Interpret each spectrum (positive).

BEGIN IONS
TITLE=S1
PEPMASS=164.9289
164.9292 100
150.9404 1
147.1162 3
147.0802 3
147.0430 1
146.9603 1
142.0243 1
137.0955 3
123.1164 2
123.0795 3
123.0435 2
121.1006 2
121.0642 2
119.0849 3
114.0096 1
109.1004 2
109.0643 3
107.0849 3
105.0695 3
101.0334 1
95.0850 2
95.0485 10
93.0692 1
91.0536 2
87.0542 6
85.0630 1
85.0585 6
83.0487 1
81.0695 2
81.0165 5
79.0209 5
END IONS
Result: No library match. No formula scored well. RT = 47 s

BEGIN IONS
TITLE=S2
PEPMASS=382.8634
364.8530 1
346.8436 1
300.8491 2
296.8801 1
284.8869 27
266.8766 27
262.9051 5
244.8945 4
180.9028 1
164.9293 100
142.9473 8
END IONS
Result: Reads as inorganic or metal-containing ion. (p = 0.80). RT = 44 s

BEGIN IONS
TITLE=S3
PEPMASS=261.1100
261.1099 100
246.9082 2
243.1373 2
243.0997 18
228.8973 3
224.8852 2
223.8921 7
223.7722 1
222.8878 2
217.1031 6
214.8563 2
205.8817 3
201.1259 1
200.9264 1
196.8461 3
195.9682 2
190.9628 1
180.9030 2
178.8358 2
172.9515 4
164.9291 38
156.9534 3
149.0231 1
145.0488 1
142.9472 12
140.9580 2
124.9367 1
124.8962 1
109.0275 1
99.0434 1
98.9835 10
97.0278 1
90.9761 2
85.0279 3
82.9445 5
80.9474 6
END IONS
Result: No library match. No formula scored well. Losses from the precursor: H2O to 243.0997. Fragments with one fitting formula: 85.0279 C4H5O2+. RT = 42 s

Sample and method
Source given for the study: environmental samples
Mass spectrometer: Q Exactive
Study design: Non-targeted LC-MS/MS of seawater dissolved organic matter and sea spray aerosol from a mesocosm experiment with induced phytoplankton blooms. Samples come from three blooms and replicate mesocosm tanks (MART A, B, C), with filter, PPL and methanol blanks.
Bloom: 2
Material: sea spray aerosol
Setting: BEAST 2018 mesocosm experiment
Time: time point A
Dataset: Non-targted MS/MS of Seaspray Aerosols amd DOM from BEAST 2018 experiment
